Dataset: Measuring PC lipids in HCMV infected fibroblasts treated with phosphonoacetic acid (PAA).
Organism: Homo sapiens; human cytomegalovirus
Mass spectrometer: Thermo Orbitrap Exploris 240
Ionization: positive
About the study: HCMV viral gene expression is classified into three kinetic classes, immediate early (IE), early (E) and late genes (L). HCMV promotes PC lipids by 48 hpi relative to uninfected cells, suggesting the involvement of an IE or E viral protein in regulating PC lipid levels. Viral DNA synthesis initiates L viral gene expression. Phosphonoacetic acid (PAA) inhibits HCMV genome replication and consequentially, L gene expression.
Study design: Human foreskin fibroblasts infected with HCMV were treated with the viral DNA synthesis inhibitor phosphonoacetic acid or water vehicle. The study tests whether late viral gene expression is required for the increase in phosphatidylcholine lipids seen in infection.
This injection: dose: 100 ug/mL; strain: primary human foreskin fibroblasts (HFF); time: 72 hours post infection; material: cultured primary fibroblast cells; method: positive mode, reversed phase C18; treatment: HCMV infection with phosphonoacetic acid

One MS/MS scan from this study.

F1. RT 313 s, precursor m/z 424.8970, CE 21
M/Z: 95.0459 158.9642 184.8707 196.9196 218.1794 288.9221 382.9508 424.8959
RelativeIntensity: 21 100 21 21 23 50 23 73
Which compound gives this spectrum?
Reads as inorganic or metal-containing ion. Estimated probability 0.65.
